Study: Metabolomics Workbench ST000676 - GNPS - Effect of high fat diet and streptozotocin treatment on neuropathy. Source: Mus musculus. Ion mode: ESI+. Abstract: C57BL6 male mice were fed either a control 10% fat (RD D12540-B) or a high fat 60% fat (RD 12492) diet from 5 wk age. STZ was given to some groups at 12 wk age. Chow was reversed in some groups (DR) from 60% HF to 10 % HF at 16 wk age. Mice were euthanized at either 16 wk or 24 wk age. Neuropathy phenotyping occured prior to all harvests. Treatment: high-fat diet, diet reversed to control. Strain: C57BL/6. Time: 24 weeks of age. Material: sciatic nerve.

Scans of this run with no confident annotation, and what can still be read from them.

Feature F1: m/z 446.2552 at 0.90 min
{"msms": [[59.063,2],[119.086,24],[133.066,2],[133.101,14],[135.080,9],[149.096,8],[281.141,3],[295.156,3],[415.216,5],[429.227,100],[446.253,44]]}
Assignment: Neutral losses: NH3 to 429.227. Small ions: 133.101 C10H13+, 119.086 C9H11+. Formula: undetermined. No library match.

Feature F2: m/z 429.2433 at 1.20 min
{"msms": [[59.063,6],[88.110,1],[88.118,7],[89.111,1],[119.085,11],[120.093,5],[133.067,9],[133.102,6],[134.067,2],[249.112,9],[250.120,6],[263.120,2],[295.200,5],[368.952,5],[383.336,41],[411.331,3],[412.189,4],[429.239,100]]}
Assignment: Small ions: 133.102 C10H13+, 119.085 C9H11+. Formula: undetermined. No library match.

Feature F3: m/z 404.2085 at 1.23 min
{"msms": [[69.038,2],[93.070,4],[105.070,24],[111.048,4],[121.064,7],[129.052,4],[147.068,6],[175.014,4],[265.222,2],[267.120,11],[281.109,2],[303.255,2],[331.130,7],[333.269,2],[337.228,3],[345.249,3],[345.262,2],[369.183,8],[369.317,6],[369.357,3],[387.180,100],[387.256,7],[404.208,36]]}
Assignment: Ion formula probably C22H30NO6+.
Ranked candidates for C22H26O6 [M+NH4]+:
Cc1ccc(C2OC3COC(c4ccc(C)cc4)OC3C(C(O)CO)O2)cc1 (27%)
none of these (73%)

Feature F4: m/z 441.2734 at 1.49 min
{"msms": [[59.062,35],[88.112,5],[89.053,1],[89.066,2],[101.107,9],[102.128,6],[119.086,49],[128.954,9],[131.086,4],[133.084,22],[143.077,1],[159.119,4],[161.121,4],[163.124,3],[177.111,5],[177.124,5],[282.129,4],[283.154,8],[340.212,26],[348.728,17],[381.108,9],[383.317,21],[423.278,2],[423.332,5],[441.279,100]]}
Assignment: Small ions: 131.086 C10H11+, 119.086 C9H11+, 102.128 C6H16N+, 101.107 C5H13N2+, 88.112 C5H14N+. Formula: undetermined. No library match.

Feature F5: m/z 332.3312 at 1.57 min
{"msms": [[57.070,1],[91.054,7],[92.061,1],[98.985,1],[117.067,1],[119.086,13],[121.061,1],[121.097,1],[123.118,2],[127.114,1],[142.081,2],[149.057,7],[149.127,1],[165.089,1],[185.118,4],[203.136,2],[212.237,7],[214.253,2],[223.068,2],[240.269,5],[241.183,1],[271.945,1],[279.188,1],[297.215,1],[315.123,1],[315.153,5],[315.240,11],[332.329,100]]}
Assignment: Small ions: 119.086 C9H11+, 91.054 C7H7+, 57.070 C4H9+. Possible markers: 91.054 (benzyl or tropylium). Formula: undetermined. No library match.

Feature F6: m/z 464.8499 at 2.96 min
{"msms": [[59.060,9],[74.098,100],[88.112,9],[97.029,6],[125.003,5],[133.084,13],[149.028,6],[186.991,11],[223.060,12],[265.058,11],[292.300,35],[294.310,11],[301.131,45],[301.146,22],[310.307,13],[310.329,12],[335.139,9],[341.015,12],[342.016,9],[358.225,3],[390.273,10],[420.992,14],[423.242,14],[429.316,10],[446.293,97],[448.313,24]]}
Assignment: Small ions: 97.029 C5H5O2+, 88.112 C5H14N+, 59.060 C2H7N2+. Formula: undetermined. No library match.

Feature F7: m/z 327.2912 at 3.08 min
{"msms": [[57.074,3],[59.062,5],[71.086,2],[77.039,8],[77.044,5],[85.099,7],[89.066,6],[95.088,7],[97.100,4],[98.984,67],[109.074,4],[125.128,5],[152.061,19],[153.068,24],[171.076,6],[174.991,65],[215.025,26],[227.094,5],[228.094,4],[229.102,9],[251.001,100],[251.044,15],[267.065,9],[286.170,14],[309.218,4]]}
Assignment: Small ions: 77.039 C6H5+. Formula: undetermined. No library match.

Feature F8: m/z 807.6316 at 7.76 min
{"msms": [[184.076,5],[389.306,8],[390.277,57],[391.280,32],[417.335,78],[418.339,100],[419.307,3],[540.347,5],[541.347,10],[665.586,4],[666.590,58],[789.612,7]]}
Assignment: Ion formula probably C46H88NaO9+. This ion alone may not settle the call.

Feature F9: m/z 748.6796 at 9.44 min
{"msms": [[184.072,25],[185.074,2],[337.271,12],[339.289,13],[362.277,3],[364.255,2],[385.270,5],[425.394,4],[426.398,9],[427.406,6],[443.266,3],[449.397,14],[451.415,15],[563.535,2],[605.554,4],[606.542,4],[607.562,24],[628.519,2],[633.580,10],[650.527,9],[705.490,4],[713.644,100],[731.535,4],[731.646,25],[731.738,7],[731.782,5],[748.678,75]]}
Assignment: Neutral losses: H2O + NH3 to 713.644. Candidate ion formulas, none certain: C47H90NO5+ 0.72. Top candidate: [M+NH4]+ of C47H86O5. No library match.

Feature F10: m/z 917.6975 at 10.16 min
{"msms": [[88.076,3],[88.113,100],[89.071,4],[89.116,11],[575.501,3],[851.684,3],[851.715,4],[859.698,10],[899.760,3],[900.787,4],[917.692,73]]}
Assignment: The ion is C57H98KO6+. This ion alone may not settle the call.

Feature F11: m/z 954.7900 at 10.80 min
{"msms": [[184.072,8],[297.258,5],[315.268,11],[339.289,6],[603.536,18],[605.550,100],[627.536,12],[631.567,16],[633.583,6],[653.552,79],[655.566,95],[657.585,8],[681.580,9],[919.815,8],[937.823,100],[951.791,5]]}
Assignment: Ion formula probably C58H109KNO6+. This ion alone may not settle the call.

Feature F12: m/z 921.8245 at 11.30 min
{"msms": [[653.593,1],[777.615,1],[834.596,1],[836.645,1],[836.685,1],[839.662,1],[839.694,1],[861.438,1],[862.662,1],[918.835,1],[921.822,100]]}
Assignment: Ion formula probably C59H110NaO5+. This ion alone may not settle the call.

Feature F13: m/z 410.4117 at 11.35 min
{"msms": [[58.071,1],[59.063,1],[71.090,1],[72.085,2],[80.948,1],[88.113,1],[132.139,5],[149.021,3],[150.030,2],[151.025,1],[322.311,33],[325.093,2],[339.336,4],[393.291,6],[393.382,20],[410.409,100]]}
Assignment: Candidate ion formulas, none certain: C25H52N3O+ 0.68. Top candidate: [M+H]+ of C25H51N3O. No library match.
